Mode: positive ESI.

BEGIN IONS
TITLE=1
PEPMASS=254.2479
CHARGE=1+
57.0707 37 C4H9+
69.0706 62 C5H9+
71.0499 36 C4H7O+
81.0706 43 C6H9+
83.0862 71 C6H11+
87.0446 42
89.0604 36
95.0861 66 C7H11+
97.0652 67 C6H9O+
97.1018 36 C7H13+
121.1013 36 C9H13+
212.2373 34 C14H30N+
237.2210 68
254.2482 100 precursor
END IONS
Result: C16H32NO+; most likely C16H31NO as [M+H]+. No structure assigned. Confidence 0.72. Retention 6.7 min.

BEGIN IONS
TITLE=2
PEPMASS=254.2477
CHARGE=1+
55.0551 13 C4H7+
57.0707 26 C4H9+
60.0452 27 C2H6NO+
69.0706 39 C5H9+
71.0863 11 C5H11+
81.0706 11 C6H9+
83.0862 26 C6H11+
95.0861 10 C7H11+
97.1016 22 C7H13+
109.1016 12 C8H13+
111.1171 13 C8H15+
133.0860 9
212.2375 44 C14H30N+
254.2478 100 precursor
END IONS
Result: C16H32NO+; most likely C16H31NO as [M+H]+. No structure assigned. Confidence 0.77. Retention 6.9 min.

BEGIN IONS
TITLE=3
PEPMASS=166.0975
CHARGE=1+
59.0612 7 C2H7N2+
80.9486 3
83.0610 12 C4H7N2+
84.9603 14
107.0609 6 C6H7N2+
124.0872 100 C6H10N3+
125.0712 14 C6H9N2O+
125.0826 7
125.0903 7
148.0870 13 C8H10N3+
149.0710 7 C8H9N2O+
166.0976 46 precursor
END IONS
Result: C8H12N3O+; most likely C8H11N3O as [M+H]+. No structure assigned. Confidence 0.85. Retention 7.0 min.
Chance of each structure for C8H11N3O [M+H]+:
  N-(2,4-diaminophenyl)acetamide, CC(=O)Nc1ccc(N)cc1N (0.08)
  CC(=O)Nc1cnc(C)nc1C (in silico) (0.05)
  N-(2,5-dimethylpyrimidin-4-yl)acetamide, CC(=O)Nc1nc(C)ncc1C (in silico) (0.03)
  something else (0.84)

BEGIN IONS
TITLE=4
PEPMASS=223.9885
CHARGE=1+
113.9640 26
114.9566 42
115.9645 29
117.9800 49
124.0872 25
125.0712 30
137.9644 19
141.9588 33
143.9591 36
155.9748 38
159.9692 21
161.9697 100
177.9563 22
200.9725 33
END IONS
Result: Reads as inorganic or metal-containing ion. Confidence 0.80. Retention 6.9 min.

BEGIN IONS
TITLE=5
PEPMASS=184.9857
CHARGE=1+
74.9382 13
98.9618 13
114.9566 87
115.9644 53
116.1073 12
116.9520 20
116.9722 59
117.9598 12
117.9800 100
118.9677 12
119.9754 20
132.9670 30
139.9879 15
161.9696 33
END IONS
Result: Reads as inorganic or metal-containing ion. Confidence 0.80. Retention 6.8 min.

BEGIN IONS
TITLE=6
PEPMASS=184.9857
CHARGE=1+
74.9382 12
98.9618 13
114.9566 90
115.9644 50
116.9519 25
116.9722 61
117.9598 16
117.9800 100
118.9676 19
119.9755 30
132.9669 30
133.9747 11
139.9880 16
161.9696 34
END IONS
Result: Reads as inorganic or metal-containing ion. This scan alone may not settle the call. Confidence 0.78. Retention 6.7 min.

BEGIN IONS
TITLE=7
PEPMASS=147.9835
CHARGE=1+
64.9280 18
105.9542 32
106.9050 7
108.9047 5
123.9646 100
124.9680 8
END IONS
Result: Reads as inorganic or metal-containing ion. Confidence 0.80. Retention 6.9 min.

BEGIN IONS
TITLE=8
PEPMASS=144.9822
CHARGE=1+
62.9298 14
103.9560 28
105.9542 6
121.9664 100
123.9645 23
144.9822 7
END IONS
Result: Reads as inorganic or metal-containing ion. Confidence 0.80. Retention 6.9 min.

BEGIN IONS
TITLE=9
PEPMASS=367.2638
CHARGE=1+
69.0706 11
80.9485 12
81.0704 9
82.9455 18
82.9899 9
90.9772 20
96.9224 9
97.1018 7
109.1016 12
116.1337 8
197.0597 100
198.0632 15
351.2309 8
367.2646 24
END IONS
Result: Low-mass fragments fit 109.1016 C8H13+, 97.1018 C7H13+, 81.0704 C6H9+. Formula: undetermined. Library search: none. Retention 6.6 min.

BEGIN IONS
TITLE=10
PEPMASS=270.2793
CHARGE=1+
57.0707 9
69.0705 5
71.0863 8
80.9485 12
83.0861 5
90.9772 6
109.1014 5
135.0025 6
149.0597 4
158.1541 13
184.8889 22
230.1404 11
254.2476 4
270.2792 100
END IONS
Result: C17H36NO+; most likely C17H35NO as [M+H]+. No structure assigned. Retention 6.8 min.

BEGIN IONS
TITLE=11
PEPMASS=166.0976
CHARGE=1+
59.0612 6 C2H7N2+
80.9485 4
83.0609 8 C4H7N2+
84.9603 21
107.0608 5 C6H7N2+
124.0871 100 C6H10N3+
125.0712 14 C6H9N2O+
125.0904 7
125.9724 3
148.0868 10 C8H10N3+
149.0711 5 C8H9N2O+
166.0975 46 precursor
END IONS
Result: C8H12N3O+; most likely C8H11N3O as [M+H]+. No structure assigned. Confidence 0.86. Retention 6.8 min.
Chance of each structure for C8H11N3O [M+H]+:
  N-(2,4-diaminophenyl)acetamide, CC(=O)Nc1ccc(N)cc1N (0.08)
  CC(=O)Nc1cnc(C)nc1C (in silico) (0.05)
  N-(2,5-dimethylpyrimidin-4-yl)acetamide, CC(=O)Nc1nc(C)ncc1C (in silico) (0.03)
  something else (0.84)

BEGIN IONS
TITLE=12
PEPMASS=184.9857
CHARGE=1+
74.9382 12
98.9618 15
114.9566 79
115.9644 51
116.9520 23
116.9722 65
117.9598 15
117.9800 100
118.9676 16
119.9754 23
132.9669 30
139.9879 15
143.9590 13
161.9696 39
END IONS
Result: Reads as inorganic or metal-containing ion. Confidence 0.80. Retention 7.0 min.

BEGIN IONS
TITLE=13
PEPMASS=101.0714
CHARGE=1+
59.0612 100 C2H7N2+
60.0452 18 C2H6NO+
61.0404 19
101.0714 6 precursor
END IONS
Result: C4H9N2O+; most likely C4H8N2O as [M+H]+. No structure assigned. Class: Carboxylic acids and derivatives. Confidence 0.81. Retention 6.8 min.
Chance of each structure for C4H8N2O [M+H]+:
  N-(1-aminoethylidene)acetamide, CC(=O)N=C(C)N (0.20)
  N-(methyliminomethyl)acetamide, CN=CNC(C)=O (0.05)
  something else (0.75)

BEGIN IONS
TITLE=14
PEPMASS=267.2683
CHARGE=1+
55.0550 24 C4H7+
57.0707 33 C4H9+
60.0452 20
67.0549 19 C5H7+
69.0706 64 C5H9+
81.0705 63 C6H9+
83.0861 85 C6H11+
90.9772 58
95.0860 100 C7H11+
97.1016 62 C7H13+
109.1015 59 C8H13+
111.1172 20 C8H15+
123.1170 21 C9H15+
226.2529 32
END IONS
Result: A weak lead: FOH 18:2, C18H34O, [M+H]+. Confidence 0.51. Retention 6.7 min.

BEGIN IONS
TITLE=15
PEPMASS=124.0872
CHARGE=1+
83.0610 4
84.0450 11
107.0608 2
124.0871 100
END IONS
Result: The ion is C6H10N3+. Retention 7.0 min.

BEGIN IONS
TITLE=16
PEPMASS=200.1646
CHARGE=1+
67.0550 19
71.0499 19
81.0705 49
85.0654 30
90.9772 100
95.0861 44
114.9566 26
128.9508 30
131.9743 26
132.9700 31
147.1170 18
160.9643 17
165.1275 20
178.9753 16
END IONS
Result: The ion is C11H22NO2+. Some main peaks are unassigned, so the spectrum may be mixed. Retention 6.7 min.

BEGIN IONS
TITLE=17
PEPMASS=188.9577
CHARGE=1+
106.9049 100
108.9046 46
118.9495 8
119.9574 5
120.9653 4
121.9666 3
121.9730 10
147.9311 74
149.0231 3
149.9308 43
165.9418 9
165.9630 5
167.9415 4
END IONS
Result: Reads as inorganic or metal-containing ion. Confidence 0.80. Retention 6.8 min.

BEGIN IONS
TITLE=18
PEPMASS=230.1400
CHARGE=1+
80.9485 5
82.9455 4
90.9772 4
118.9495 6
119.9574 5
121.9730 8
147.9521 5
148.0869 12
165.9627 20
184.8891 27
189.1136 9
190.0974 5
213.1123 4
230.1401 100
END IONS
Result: The ion is C12H16N5+. This scan alone may not settle the call. Retention 6.9 min.

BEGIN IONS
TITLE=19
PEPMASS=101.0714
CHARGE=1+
59.0612 100 C2H7N2+
60.0452 24 C2H6NO+
61.0404 26
101.0714 7 precursor
END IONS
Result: C4H9N2O+; most likely C4H8N2O as [M+H]+. No structure assigned. Class: Carboxylic acids and derivatives. Confidence 0.80. Retention 6.6 min.
Chance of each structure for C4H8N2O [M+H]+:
  N-(1-aminoethylidene)acetamide, CC(=O)N=C(C)N (0.20)
  N-(methyliminomethyl)acetamide, CN=CNC(C)=O (0.05)
  something else (0.75)

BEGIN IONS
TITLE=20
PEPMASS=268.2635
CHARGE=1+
55.0551 17 C4H7+
57.0707 34 C4H9+
60.0452 22 C2H6NO+
69.0706 43 C5H9+
71.0862 25 C5H11+
80.9485 23
83.0861 38 C6H11+
90.9772 57
97.1017 27 C7H13+
109.1017 19 C8H13+
111.1174 17 C8H15+
184.8887 21
226.2529 54 C15H32N+
268.2635 100 precursor
END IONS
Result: The ion is C17H34NO+. Confidence 0.99. Retention 6.9 min.

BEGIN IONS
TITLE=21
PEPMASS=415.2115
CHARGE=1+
57.0708 4
67.0551 4
69.0706 5 C5H9+
80.9485 5
81.0706 11 C6H9+
90.9773 13
95.0862 11 C7H11+
107.0862 5 C8H11+
109.1017 5 C8H13+
119.0858 100 C9H11+
120.0894 11
135.0806 6 C9H11O+
167.0558 7 C5H11O6+
290.1589 4
END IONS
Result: C24H31O6+; most likely C24H30O6 as [M+H]+. No structure assigned. Confidence 0.84. Retention 7.0 min.
Chance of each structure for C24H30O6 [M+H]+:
  Austinoneol, C=C1C2(C)CC3=C(C)C4(C=CC(=O)OC4(C)C)CCC3(C)C1(C(=O)OC)C(=O)C2O (0.15)
  Dimethyldibenzylidene sorbitol, Cc1ccc(C2OC3COC(c4ccc(C)c(C)c4)OC3C(C(O)CO)O2)cc1C (0.05)
  CC(=O)Oc1ccc2c(c1OC(C)=O)CCC1C2CCC2(C)C(OC(C)=O)CCC12 (0.04)
  something else (0.76)

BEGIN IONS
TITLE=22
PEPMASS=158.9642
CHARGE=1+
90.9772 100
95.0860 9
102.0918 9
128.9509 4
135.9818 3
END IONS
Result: Reads as inorganic or metal-containing ion. Confidence 0.80. Retention 6.6 min.

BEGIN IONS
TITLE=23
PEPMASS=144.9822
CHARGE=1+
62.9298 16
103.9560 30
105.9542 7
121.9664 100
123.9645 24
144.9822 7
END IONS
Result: Reads as inorganic or metal-containing ion. Confidence 0.80. Retention 6.7 min.

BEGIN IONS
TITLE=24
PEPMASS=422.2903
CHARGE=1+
57.0343 14 C3H5O+
57.0707 30 C4H9+
71.0862 17 C5H11+
80.9485 17
82.9455 17
89.0602 12
90.9772 30
95.0860 12 C7H11+
109.1017 13 C8H13+
127.1119 95 C8H15O+
149.0233 29 C8H5O3+
158.9639 13
171.1379 100 C10H19O2+
172.1413 91
END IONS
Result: Tentative composition C24H40NO5+. This scan alone may not settle the call. Confidence 0.85. Retention 6.7 min.

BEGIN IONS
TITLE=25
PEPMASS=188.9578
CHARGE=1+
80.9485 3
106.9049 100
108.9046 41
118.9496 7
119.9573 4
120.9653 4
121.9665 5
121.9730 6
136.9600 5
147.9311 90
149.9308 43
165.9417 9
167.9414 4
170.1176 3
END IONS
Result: Reads as inorganic or metal-containing ion. Confidence 0.80. Retention 7.0 min.

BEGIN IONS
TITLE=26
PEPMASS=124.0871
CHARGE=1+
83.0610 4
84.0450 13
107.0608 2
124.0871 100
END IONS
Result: C6H10N3+; most likely C6H9N3 as [M+H]+. No structure assigned. Retention 6.6 min.

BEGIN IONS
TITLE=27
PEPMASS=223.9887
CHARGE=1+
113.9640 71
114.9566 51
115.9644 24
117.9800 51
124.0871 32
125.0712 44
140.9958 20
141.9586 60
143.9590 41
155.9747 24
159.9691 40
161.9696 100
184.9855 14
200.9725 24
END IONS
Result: Reads as inorganic or metal-containing ion. Confidence 0.80. Retention 6.6 min.

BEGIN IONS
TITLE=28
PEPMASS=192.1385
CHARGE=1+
58.0660 16 C3H8N+
59.0499 11 C3H7O+
100.0763 9 C5H10NO+ from *C(=O)N(CC)CC
108.9046 12
110.0092 6
119.0495 92 C8H7O+ from *C(=O)c1cccc(C)c1
120.0527 8
123.9647 6
128.0193 23
133.0649 7 C9H9O+
135.0441 26
135.1169 6 C10H15+
149.9306 5
192.1383 100 precursor
END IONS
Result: Likely DEET, CCN(CC)C(=O)c1cccc(C)c1 (C12H17NO, [M+H]+). Confidence 0.87. Retention 6.8 min.
Chance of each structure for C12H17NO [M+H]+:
  DEET, CCN(CC)C(=O)c1cccc(C)c1 (0.87)
  N,N-diethyl-4-methylbenzamide, CCN(CC)C(=O)c1ccc(C)cc1 (0.03)
  something else (0.10)

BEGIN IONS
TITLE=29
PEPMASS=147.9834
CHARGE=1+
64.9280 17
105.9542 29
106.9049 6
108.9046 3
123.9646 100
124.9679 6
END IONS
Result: Reads as inorganic or metal-containing ion. Confidence 0.80. Retention 6.7 min.

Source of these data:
MS platform: Q Exactive
Study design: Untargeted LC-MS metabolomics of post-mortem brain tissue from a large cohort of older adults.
Run type: blank
Dataset: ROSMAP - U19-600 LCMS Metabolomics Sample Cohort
Tags: brain
